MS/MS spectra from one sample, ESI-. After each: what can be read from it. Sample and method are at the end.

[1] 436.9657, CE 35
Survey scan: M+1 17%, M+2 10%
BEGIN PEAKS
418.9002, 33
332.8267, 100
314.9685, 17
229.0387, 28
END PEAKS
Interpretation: Reads as inorganic or metal-containing ion. (p = 0.65). Eluted at 15.6 min.

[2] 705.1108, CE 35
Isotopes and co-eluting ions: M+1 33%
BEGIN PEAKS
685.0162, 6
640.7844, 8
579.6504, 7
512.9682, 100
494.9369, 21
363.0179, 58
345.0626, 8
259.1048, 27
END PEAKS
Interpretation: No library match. Candidate ion formulas, none certain: C28H32BrF2N2O12- 0.50. Eluted at 16.2 min.

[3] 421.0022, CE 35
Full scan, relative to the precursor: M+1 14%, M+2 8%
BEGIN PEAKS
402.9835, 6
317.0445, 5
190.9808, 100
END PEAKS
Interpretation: Reads as inorganic or metal-containing ion. (p = 0.65). Eluted at 16.4 min.

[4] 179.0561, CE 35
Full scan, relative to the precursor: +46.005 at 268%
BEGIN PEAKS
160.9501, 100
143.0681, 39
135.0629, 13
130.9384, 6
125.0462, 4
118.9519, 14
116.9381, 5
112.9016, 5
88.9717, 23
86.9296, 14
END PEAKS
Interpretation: Tentative composition C6H11O6-. Some main peaks are unassigned, so the spectrum may be mixed. Eluted at 17.1 min.

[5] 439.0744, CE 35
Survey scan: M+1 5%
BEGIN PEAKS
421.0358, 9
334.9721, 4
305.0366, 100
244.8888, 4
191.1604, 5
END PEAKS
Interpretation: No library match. Candidate ion formulas, none certain: C17H19N4O6S2- 0.11. Eluted at 17.2 min.

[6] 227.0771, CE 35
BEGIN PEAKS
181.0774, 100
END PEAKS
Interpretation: Tentative composition C7H15O8-. Some main peaks are unassigned, so the spectrum may be mixed. The spectrum may be mixed. Eluted at 17.2 min.

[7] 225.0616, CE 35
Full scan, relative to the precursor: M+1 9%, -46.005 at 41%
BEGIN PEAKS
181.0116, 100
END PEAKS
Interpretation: Ion formula C7H13O8-; adduct and structure open. This scan alone may not settle the call. Some main peaks are unassigned, so the spectrum may be mixed. Eluted at 17.3 min.

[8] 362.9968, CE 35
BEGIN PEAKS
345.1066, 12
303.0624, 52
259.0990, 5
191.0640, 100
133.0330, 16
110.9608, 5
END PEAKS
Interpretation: Reads as inorganic or metal-containing ion. This scan alone may not settle the call. (p = 0.78). Eluted at 17.5 min.

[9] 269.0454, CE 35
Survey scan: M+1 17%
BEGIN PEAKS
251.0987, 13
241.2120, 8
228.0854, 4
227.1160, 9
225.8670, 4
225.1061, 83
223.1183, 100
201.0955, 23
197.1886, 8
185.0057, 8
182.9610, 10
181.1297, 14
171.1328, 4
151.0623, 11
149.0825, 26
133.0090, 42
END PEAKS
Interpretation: Ion formula C15H9O5-; adduct and structure open. This scan alone may not settle the call. Some main peaks are unassigned, so the spectrum may be mixed. Eluted at 18.5 min.

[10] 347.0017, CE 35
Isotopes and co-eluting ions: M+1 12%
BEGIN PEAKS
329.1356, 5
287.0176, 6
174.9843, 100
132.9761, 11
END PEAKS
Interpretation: Reads as inorganic or metal-containing ion. (p = 0.80). Eluted at 19.2 min.

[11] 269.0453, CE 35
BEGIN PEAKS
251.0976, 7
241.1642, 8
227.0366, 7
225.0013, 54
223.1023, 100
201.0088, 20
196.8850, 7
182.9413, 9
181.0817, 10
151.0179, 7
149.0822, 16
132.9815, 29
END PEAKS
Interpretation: Tentative composition C15H9O5-. This scan alone may not settle the call. Some main peaks are unassigned, so the spectrum may be mixed. The spectrum may be mixed. Eluted at 19.2 min.

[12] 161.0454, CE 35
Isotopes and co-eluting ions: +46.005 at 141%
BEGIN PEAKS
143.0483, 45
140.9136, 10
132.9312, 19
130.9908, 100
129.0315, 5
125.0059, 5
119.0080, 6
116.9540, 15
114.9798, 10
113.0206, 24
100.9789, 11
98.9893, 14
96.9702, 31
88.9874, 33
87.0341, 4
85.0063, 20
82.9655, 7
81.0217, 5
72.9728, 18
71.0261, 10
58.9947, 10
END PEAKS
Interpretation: Tentative composition C6H9O5-. Some main peaks are unassigned, so the spectrum may be mixed. Eluted at 19.2 min.

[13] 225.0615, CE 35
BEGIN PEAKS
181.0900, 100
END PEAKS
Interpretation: Tentative composition C7H13O8-. This scan alone may not settle the call. Some main peaks are unassigned, so the spectrum may be mixed. The spectrum may be mixed. Eluted at 19.3 min.

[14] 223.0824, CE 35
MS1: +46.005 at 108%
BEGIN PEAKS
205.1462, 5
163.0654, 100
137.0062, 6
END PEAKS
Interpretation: C8H15O7-; most likely C8H16O7 as [M-H]-. No structure assigned. Some main peaks are unassigned, so the spectrum may be mixed. Eluted at 19.8 min.

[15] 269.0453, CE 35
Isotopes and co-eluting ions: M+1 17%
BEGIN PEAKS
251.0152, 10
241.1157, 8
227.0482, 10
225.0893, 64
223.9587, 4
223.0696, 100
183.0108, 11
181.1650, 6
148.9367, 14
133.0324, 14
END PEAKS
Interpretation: Tentative composition C15H9O5-. This scan alone may not settle the call. Some main peaks are unassigned, so the spectrum may be mixed. Eluted at 19.8 min.

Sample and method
Listed for the study as a whole: Petroselinum crispum, blank sample
MS platform: LTQ-FT (Thermo Fisher Scientific)
This injection: cultivar: Paramount; treatment: greenhouse grown, 15N labeled; organism: Petroselinum crispum; tissue: shoot
Title: LC-MS analysis of parsley
